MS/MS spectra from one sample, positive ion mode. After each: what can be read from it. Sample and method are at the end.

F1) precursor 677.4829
87.0441	6 C4H7O2+
89.0596	31 C4H9O2+
90.0628	5
117.0918	4 C6H13O2+
133.0862	15
134.0891	3
177.1112	4
275.2984	3
578.0757	3
677.4771	100 precursor
-> Ion C34H70NaO11+, likely [M+Na]+ of C34H70O11; structure open. Class: Organooxygen compounds. This ion alone may not settle the call. Estimated probability 0.86. Elutes at 13.2 min.

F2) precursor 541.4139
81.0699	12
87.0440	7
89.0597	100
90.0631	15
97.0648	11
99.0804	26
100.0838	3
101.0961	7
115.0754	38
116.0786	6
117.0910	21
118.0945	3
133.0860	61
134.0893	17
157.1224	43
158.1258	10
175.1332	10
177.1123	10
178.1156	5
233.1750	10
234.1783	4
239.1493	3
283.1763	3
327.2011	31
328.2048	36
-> By mass alone: 157.1224 C9H17O2+, 117.0910 C6H13O2+, 115.0754 C6H11O2+, 101.0961 C6H13O+, 99.0804 C6H11O+, 97.0648 C6H9O+, 89.0597 C4H9O2+, 87.0440 C4H7O2+, 81.0699 C6H9+. Elutes at 11.6 min.

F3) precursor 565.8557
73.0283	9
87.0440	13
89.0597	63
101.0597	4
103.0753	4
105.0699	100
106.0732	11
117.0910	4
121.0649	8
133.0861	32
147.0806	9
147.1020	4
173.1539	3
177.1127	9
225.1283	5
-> By mass alone: 121.0649 C8H9O+, 105.0699 C8H9+, 89.0597 C4H9O2+, 87.0440 C4H7O2+, 73.0283 C3H5O2+. Elutes at 10.1 min.

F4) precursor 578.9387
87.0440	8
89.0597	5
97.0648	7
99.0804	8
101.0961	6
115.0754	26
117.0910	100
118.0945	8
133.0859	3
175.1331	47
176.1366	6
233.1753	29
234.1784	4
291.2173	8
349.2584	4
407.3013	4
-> By mass alone: 117.0910 C6H13O2+, 115.0754 C6H11O2+, 101.0961 C6H13O+, 99.0804 C6H11O+, 97.0648 C6H9O+, 89.0597 C4H9O2+, 87.0440 C4H7O2+. Elutes at 11.1 min.

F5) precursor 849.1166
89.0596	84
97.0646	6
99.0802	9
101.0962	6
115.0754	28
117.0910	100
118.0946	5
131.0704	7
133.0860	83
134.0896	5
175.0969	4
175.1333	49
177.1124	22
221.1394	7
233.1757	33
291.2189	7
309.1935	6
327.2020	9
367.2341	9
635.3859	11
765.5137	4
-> By mass alone: 131.0704 C6H11O3+, 117.0910 C6H13O2+, 115.0754 C6H11O2+, 101.0962 C6H13O+, 99.0802 C6H11O+, 97.0646 C6H9O+, 89.0596 C4H9O2+. Elutes at 11.8 min.

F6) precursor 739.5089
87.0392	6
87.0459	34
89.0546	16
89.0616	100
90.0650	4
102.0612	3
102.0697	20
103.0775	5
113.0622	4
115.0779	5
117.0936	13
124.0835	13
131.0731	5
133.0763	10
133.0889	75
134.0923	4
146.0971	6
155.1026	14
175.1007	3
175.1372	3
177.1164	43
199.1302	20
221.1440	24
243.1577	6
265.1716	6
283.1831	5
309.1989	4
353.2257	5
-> By mass alone: 146.0971 C10H12N+. Elutes at 10.5 min.

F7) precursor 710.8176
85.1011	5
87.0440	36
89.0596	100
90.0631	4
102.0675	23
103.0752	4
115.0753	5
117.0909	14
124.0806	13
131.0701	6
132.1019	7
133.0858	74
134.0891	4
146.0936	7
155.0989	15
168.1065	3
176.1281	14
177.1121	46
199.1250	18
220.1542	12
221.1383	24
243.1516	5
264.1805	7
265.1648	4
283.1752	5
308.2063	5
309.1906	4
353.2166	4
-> By mass alone: 132.1019 C6H14NO2+, 131.0701 C6H11O3+, 117.0909 C6H13O2+, 89.0596 C4H9O2+, 87.0440 C4H7O2+, 85.1011 C6H13+. Elutes at 10.0 min.

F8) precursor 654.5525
80.0539	5
81.0699	5 C6H9+
85.1012	14 C6H13+
87.0440	18 C4H7O2+
89.0596	100
97.1014	6 C7H13+
101.0598	7 C5H9O2+
103.0389	24 C4H7O3+
117.0908	12 C6H13O2+
133.0860	51
177.1126	11
214.7554	4
321.1837	4
371.2316	6
377.1790	5
451.3720	5
-> Ion C35H76NO9+, likely [M+NH4]+ of C35H72O9; structure open. Class: Organooxygen compounds. Estimated probability 0.94. Elutes at 12.7 min.
Chance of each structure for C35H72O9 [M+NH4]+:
- CCCCCCCCCCCCCCCOCCOCCOCCOCCOCCOCCOCCOCCOCCCC 18%
- not listed 82%

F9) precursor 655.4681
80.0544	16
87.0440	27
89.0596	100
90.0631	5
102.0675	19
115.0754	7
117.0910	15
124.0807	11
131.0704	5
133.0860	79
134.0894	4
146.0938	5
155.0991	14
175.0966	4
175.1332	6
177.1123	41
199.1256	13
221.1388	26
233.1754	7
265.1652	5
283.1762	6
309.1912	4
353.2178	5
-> By mass alone: 131.0704 C6H11O3+, 117.0910 C6H13O2+, 115.0754 C6H11O2+, 89.0596 C4H9O2+, 87.0440 C4H7O2+. Elutes at 11.4 min.

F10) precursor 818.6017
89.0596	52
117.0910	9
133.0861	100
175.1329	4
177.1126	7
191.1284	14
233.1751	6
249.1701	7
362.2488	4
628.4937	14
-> By mass alone: 117.0910 C6H13O2+, 89.0596 C4H9O2+. Elutes at 12.4 min.

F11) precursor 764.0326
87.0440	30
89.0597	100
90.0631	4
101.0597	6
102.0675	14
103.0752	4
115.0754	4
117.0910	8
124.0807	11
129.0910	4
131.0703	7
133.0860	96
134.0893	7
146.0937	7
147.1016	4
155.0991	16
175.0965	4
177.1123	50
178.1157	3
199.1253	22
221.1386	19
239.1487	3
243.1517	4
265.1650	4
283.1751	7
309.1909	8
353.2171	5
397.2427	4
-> By mass alone: 131.0703 C6H11O3+, 117.0910 C6H13O2+, 101.0597 C5H9O2+, 89.0597 C4H9O2+, 87.0440 C4H7O2+. Elutes at 9.9 min.

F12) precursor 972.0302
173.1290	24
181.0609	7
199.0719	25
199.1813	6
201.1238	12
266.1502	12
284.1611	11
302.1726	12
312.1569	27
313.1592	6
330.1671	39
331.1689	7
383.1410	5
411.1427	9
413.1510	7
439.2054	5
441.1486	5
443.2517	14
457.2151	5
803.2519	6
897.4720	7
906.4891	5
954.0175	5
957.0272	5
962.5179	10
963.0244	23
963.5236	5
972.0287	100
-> Neutral losses: H2O to 954.0175. By mass alone: 173.1290 C8H17N2O2+. Elutes at 10.2 min.

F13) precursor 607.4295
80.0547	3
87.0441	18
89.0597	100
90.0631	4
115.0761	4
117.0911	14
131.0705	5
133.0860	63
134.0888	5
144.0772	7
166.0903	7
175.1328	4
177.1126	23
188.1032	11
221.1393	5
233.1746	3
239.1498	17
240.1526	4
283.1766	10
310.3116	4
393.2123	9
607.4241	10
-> By mass alone: 144.0772 C5H10N3O2+, 131.0705 C6H11O3+, 117.0911 C6H13O2+, 89.0597 C4H9O2+, 87.0441 C4H7O2+. Elutes at 11.9 min.

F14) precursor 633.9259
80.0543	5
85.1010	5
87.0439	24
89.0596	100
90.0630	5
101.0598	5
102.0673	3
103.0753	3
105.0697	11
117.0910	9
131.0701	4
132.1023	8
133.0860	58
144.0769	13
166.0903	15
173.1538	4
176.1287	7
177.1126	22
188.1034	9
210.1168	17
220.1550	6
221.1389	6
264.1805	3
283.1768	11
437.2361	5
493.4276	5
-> By mass alone: 144.0769 C5H10N3O2+, 132.1023 C6H14NO2+, 117.0910 C6H13O2+, 105.0697 C8H9+, 89.0596 C4H9O2+, 87.0439 C4H7O2+, 85.1010 C6H13+. Elutes at 10.0 min.

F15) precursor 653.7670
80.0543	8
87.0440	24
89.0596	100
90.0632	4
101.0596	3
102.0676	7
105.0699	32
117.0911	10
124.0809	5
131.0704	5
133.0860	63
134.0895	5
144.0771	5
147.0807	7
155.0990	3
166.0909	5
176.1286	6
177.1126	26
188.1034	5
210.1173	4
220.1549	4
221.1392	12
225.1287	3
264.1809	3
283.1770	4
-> By mass alone: 144.0771 C5H10N3O2+, 117.0911 C6H13O2+, 105.0699 C8H9+, 89.0596 C4H9O2+, 87.0440 C4H7O2+. Elutes at 10.0 min.

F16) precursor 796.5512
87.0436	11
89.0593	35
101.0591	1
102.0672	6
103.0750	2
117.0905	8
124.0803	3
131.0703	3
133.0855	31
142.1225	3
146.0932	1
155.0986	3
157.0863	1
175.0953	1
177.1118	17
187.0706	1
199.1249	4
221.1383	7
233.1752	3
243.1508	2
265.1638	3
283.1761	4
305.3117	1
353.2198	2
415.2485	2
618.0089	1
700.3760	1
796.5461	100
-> By mass alone: 142.1225 C8H16NO+, 131.0703 C6H11O3+, 89.0593 C4H9O2+, 87.0436 C4H7O2+. Elutes at 11.7 min.

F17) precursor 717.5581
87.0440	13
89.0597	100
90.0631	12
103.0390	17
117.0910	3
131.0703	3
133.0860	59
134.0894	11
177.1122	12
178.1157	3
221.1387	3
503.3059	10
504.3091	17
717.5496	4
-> By mass alone: 103.0390 C4H7O3+, 89.0597 C4H9O2+, 87.0440 C4H7O2+. Elutes at 11.5 min.

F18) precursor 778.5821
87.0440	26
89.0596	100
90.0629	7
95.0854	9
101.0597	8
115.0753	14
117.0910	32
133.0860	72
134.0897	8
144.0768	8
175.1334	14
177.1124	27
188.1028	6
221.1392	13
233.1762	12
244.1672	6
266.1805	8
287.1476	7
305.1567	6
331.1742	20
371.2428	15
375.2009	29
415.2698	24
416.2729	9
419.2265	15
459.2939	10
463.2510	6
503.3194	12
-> By mass alone: 144.0768 C5H10N3O2+, 117.0910 C6H13O2+, 115.0753 C6H11O2+, 101.0597 C5H9O2+, 95.0854 C7H11+, 89.0596 C4H9O2+, 87.0440 C4H7O2+. Elutes at 12.7 min.

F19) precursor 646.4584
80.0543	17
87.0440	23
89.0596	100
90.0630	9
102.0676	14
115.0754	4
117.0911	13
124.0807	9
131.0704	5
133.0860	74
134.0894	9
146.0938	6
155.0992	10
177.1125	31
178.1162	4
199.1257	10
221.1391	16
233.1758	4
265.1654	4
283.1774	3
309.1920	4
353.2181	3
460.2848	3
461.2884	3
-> By mass alone: 117.0911 C6H13O2+, 89.0596 C4H9O2+, 87.0440 C4H7O2+. Elutes at 11.0 min.

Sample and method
Sample origin: Burkholderia
MS platform: Orbitrap ID-X
Preparation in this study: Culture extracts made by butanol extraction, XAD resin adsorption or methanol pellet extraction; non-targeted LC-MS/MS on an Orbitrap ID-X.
Extract: XAD resin
Genotype: empty vector control
Method: Orbitrap ID-X LC-MS/MS
Data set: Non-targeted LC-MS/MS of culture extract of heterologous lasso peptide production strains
